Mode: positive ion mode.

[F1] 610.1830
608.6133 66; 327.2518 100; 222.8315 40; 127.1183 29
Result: Reads as siloxane background ion. A better scan would help confirm this. It comes off at 698 s.

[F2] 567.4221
567.4205 100 C31H60NaO7+ (precursor); 531.4048 1; 453.3240 1; 439.3047 1; 437.3273 1; 383.2797 1; 381.2622 1; 367.2440 2 C19H36NaO5+; 365.2679 1; 355.2463 1 C20H35O5+
339.2490 1 C18H36NaO4+; 327.2475 1; 325.2336 3 C17H34NaO4+; 311.3162 1; 310.3108 1; 283.2835 1; 283.2256 4 C17H31O3+; 283.1897 1 C16H27O4+; 282.2792 1; 281.2073 2 C15H30NaO3+
137.0574 1 C6H10NaO2+; 123.0411 1 C5H8NaO2+
Result: Tentative composition C31H60NaO7+. It comes off at 706 s.

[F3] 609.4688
609.4695 100 C34H66NaO7+ (precursor); 591.4539 1; 547.4673 3 C33H64NaO4+; 481.3485 2 C26H50NaO6+; 411.2711 2 C21H40NaO6+; 383.2756 8 C20H40NaO5+; 369.2601 48 C19H38NaO5+; 355.2444 1; 349.2349 1; 327.2492 4 C17H36NaO4+
325.2346 4 C17H34NaO4+; 311.2198 1; 297.2034 2; 284.2278 1; 283.2235 17 C15H32NaO3+; 277.2124 2 C16H30NaO2+
Result: Ion C34H66NaO7+, likely [M+Na]+ of C34H66O7; structure open. It comes off at 712 s.

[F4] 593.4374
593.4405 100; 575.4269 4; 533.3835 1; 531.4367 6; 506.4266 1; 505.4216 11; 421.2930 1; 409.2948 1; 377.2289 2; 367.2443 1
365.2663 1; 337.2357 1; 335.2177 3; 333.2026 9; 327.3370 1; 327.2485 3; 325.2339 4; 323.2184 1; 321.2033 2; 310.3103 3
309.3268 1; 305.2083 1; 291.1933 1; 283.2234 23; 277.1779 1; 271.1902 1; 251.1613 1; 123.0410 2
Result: Precursor loses H2O to 575.4269. Ranked ion formulas (unconfirmed): C33H62NaO7+ (84% of fragment height). Top candidate: [M+Na]+ of C33H62O7. Under C33H62NaO7+: peaks explained: 575.4269 C33H60NaO6+, 531.4367 C32H60NaO4+, 377.2289 C20H34NaO5+, 367.2443 C19H36NaO5+, 335.2177 C18H32NaO4+, 333.2026 C18H30NaO4+, 327.2485 C17H36NaO4+, 325.2339 C17H34NaO4+, 323.2184 C17H32NaO4+, 321.2033 C17H30NaO4+, 305.2083 C17H30NaO3+, 283.2234 C15H32NaO3+, 123.0410 C5H8NaO2+. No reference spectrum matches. It comes off at 684 s.

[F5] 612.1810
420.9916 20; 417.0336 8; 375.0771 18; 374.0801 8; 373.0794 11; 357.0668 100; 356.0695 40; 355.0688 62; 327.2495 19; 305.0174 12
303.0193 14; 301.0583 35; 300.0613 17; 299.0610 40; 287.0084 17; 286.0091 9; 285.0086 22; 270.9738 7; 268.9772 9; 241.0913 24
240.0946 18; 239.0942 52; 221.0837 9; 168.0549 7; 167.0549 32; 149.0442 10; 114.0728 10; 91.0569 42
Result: Low-mass fragments fit 168.0549 C10H6N3+, 149.0442 C5H9O5+. No confident formula. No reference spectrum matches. It comes off at 699 s.

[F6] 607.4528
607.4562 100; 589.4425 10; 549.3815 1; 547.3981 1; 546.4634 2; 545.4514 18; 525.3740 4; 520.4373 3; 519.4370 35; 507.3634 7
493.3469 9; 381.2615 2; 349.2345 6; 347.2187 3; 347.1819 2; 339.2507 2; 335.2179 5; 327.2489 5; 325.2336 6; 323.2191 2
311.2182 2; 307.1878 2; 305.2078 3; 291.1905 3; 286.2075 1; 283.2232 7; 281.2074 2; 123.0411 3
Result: Precursor loses H2O to 589.4425. Ranked ion formulas (unconfirmed): C34H64NaO7+ (86% of fragment height). Top candidate: [M+Na]+ of C34H64O7. Under C34H64NaO7+: fragment formulas: 589.4425 C34H62NaO6+, 545.4514 C33H62NaO4+, 525.3740 C28H54NaO7+, 507.3634 C28H52NaO6+, 493.3469 C27H50NaO6+, 381.2615 C22H37O5+, 349.2345 C19H34NaO4+, 347.2187 C19H32NaO4+, 339.2507 C20H35O4+, 335.2179 C18H32NaO4+, 327.2489 C17H36NaO4+, 325.2336 C17H34NaO4+, 311.2182 C16H32NaO4+, 305.2078 C17H30NaO3+, 283.2232 C15H32NaO3+, 281.2074 C15H30NaO3+, 123.0411 C5H8NaO2+. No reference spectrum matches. It comes off at 697 s.

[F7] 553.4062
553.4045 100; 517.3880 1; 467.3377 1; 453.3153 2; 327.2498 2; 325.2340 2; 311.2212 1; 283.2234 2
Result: Ranked ion formulas (unconfirmed): C30H58NaO7+ (80% of fragment height). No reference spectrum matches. It comes off at 694 s.

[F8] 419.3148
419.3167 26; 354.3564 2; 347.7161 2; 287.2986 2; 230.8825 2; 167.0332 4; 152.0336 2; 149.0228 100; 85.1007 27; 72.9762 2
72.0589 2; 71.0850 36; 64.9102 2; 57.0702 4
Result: Ranked ion formulas (unconfirmed): C26H43O4+ (56% of fragment height). Top candidate: [M+H]+ of C26H42O4. Under C26H43O4+: fragments: 149.0228 C8H5O3+, 85.1007 C6H13+, 71.0850 C5H11+. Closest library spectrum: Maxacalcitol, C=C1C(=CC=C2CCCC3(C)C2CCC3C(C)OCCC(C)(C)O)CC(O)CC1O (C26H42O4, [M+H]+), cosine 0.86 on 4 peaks; too weak to name it. It comes off at 715 s.

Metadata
Source given for the study: environmental samples
Mass spectrometer: Q Exactive
Study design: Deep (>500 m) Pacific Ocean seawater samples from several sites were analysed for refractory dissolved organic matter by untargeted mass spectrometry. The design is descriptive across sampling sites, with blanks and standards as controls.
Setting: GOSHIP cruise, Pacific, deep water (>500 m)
Material: deep seawater dissolved organic matter
Data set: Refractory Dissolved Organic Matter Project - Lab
Keywords: dissolved organic matter
Repository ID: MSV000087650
